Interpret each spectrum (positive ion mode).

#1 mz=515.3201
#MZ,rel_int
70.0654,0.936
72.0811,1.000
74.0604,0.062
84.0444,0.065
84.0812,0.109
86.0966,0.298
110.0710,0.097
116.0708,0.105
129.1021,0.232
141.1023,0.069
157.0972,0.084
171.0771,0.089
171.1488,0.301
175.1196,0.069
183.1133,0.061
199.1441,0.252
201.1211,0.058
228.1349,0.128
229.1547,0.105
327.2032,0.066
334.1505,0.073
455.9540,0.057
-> Ion C23H43N6O7+, likely [M+H]+ of C23H42N6O7; structure open. Class: Carboxylic acids and derivatives. Confidence 0.78. Retention time: 1.9 min.
Chance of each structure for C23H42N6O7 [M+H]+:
- 13% CC(NC(=O)C(NC(=O)C(C)NC(=O)CNC(=O)C(NC(=O)C(N)C(C)C)C(C)C)C(C)C)C(=O)O (in silico)
- 87% something else
Fragment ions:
- 327.2032 = C15H27N4O4+ (loss of C8H16N2O3)
- 229.1547 = C11H21N2O3+
- 228.1349 = C10H18N3O3+
- 199.1441 = C10H19N2O2+
- 183.1133 = C9H15N2O2+
- 175.1196 = C6H15N4O2+
- 171.1488 = C9H19N2O+
- 171.0771 = C7H11N2O3+
- 157.0972 = C7H13N2O2+
- 141.1023 = C7H13N2O+
- 116.0708 = C5H10NO2+
- 110.0710 = C5H8N3+
- 86.0966 = C5H12N+
- 84.0812 = C5H10N+
- 84.0444 = C4H6NO+
- 74.0604 = C3H8NO+
- 72.0811 = C4H10N+
- 70.0654 = C4H8N+

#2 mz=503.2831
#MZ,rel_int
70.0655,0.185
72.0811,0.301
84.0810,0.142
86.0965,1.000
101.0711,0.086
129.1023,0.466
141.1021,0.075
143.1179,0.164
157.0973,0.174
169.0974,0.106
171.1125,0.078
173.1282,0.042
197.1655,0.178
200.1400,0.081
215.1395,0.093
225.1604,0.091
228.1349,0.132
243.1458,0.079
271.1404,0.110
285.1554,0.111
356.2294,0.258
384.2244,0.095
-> Ion C21H39N6O8+, likely [M+H]+ of C21H38N6O8; structure open. Class: Carboxylic acids and derivatives. A better scan would help confirm this. Confidence 0.87. Retention time: 1.9 min.
Chance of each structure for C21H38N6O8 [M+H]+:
- 18% CC(NC(=O)C(N)CCC(N)=O)C(=O)NC(C(=O)NC(CO)C(=O)NC(C(=O)O)C(C)C)C(C)C (in silico)
- 82% something else
Fragment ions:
- 384.2244 = C17H30N5O5+ (loss of C4H9NO3)
- 356.2294 = C16H30N5O4+ (loss of C5H9NO4)
- 271.1404 = C11H19N4O4+
- 243.1458 = C10H19N4O3+
- 228.1349 = C10H18N3O3+
- 225.1604 = C12H21N2O2+
- 215.1395 = C10H19N2O3+
- 200.1400 = C9H18N3O2+
- 197.1655 = C11H21N2O+
- 173.1282 = C8H17N2O2+
- 171.1125 = C8H15N2O2+
- 169.0974 = C8H13N2O2+
- 157.0973 = C7H13N2O2+
- 143.1179 = C7H15N2O+
- 141.1021 = C7H13N2O+
- 101.0711 = C4H9N2O+
- 86.0965 = C5H12N+
- 84.0810 = C5H10N+
- 72.0811 = C4H10N+
- 70.0655 = C4H8N+

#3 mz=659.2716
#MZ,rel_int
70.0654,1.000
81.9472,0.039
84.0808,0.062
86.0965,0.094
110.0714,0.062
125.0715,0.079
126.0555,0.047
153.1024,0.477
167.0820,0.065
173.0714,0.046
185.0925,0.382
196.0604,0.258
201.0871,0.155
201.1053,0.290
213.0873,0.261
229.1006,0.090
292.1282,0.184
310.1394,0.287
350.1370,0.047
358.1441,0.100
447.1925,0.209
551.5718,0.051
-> Ion C27H43N6O11S+, likely [M+H]+ of C27H42N6O11S; structure open. Class: Polypeptides. Confidence 0.90. Retention time: 1.9 min.
Chance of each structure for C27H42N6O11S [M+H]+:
- 5% CSCCC(NC(=O)C1CCCN1C(=O)C(CC(=O)O)NC(=O)C1CCCN1)C(=O)NC(CCC(=O)O)C(=O)NC(C)C(=O)O (in silico)
- 5% CSCCC(NC(=O)C1CCCN1C(=O)C1CCCN1C(=O)C(N)CC(=O)O)C(=O)NC(CCC(=O)O)C(=O)NC(C)C(=O)O (in silico)
- 90% something else
Fragment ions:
- 310.1394 = C14H20N3O5+
- 213.0873 = C9H13N2O4+
- 201.1053 = C9H17N2OS+
- 201.0871 = C8H13N2O4+
- 196.0604 = C9H10NO4+
- 185.0925 = C8H13N2O3+
- 173.0714 = C10H9N2O+
- 167.0820 = C8H11N2O2+
- 153.1024 = C8H13N2O+
- 126.0555 = C6H8NO2+
- 125.0715 = C6H9N2O+
- 110.0714 = C5H8N3+
- 86.0965 = C5H12N+
- 84.0808 = C5H10N+
- 70.0654 = C4H8N+

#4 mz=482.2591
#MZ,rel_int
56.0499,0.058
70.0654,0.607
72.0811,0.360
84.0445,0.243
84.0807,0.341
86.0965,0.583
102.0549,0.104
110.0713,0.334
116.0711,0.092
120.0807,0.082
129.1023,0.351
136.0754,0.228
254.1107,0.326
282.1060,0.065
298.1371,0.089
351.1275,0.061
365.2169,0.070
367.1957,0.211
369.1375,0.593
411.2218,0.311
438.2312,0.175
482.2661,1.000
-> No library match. Formula: undetermined. By mass alone: 136.0754 C8H10NO+, 120.0807 C8H10N+, 116.0711 C5H10NO2+, 110.0713 C5H8N3+, 102.0549 C4H8NO2+, 86.0965 C5H12N+, 84.0807 C5H10N+, 84.0445 C4H6NO+, 72.0811 C4H10N+, 70.0654 C4H8N+, 56.0499 C3H6N+. Retention time: 2.0 min.

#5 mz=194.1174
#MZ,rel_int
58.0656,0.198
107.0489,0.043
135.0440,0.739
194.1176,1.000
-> [M]+ of C11H16NO2; best candidate, uncertain: (4-carboxyphenyl)methyl-trimethylazanium, C[N+](C)(C)Cc1ccc(C(=O)O)cc1. Confidence 0.58. Retention time: 2.0 min.
Chance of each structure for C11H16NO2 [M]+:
- 58% (4-carboxyphenyl)methyl-trimethylazanium, C[N+](C)(C)Cc1ccc(C(=O)O)cc1
- 6% (3-carboxyphenyl)methyl-trimethylazanium, C[N+](C)(C)Cc1cccc(C(=O)O)c1
- 36% something else
Fragment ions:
- 194.1176 = C11H16NO2+ (precursor)
- 135.0440 = C8H7O2+ (loss of C3H9N)
- 107.0489 = C7H7O+ (loss of C4H9NO)
- 58.0656 = C3H8N+ (loss of C8H8O2)

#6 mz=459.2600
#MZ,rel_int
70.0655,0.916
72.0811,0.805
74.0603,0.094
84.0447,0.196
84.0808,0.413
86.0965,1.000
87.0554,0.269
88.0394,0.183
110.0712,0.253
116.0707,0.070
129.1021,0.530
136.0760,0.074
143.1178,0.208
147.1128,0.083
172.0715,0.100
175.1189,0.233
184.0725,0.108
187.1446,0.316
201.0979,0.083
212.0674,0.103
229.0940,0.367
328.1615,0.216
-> Ion formula probably C24H35N4O5+. The call may need more than this one scan. Confidence 0.64. Retention time: 1.9 min.
Chance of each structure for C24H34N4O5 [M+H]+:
- 12% CC(C)C(N)C(=O)N1CCCC1C(=O)N1CCCC1C(=O)NC(Cc1ccccc1)C(=O)O (in silico)
- 88% something else
Fragment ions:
- 229.0940 = C8H13N4O4+
- 212.0674 = C8H10N3O4+
- 201.0979 = C7H13N4O3+
- 187.1446 = C9H19N2O2+
- 184.0725 = C7H10N3O3+
- 175.1189 = C6H15N4O2+
- 172.0715 = C6H10N3O3+
- 147.1128 = C6H15N2O2+
- 143.1178 = C7H15N2O+
- 136.0760 = C8H10NO+
- 116.0707 = C5H10NO2+
- 110.0712 = C5H8N3+
- 88.0394 = C3H6NO2+
- 87.0554 = C3H7N2O+
- 86.0965 = C5H12N+
- 84.0808 = C5H10N+
- 84.0447 = C4H6NO+
- 74.0603 = C3H8NO+
- 72.0811 = C4H10N+
- 70.0655 = C4H8N+

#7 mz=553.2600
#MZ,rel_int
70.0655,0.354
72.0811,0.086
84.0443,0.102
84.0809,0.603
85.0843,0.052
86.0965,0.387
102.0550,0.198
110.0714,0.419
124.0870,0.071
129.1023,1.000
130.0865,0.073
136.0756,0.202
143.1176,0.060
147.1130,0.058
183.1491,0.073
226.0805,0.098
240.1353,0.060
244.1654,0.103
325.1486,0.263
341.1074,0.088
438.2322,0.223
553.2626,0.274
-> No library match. Formula: undetermined. By mass alone: 147.1130 C6H15N2O2+, 143.1176 C7H15N2O+, 136.0756 C8H10NO+, 130.0865 C6H12NO2+, 124.0870 C6H10N3+, 110.0714 C5H8N3+, 102.0550 C4H8NO2+, 86.0965 C5H12N+, 84.0809 C5H10N+, 84.0443 C4H6NO+, 72.0811 C4H10N+, 70.0655 C4H8N+. Retention time: 2.0 min.

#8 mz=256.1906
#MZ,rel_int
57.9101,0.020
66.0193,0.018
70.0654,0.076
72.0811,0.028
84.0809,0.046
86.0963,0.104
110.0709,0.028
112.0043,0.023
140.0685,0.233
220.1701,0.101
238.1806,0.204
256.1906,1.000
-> Ion formula probably C14H26NO3+. A better scan would help confirm this. Confidence 0.86. Retention time: 1.9 min.
Fragment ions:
- 256.1906 = C14H26NO3+ (precursor)
- 238.1806 = C14H24NO2+ (loss of H2O)
- 220.1701 = C14H22NO+ (loss of 2 H2O)
- 86.0963 = C5H12N+ (loss of C9H14O3)
- 84.0809 = C5H10N+ (loss of C9H16O3)
- 72.0811 = C4H10N+ (loss of C10H16O3)
- 70.0654 = C4H8N+ (loss of C10H18O3)

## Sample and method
Source: Mus musculus
Instrument: Q Exactive
Preparation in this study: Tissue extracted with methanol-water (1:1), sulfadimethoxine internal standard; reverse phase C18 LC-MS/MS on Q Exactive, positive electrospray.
Sample metadata: extract: methanol-water (1:1); method: reverse phase C18, positive ESI, Q Exactive; material: ileum
Project: ABX 3D Mouse Plates 1-16
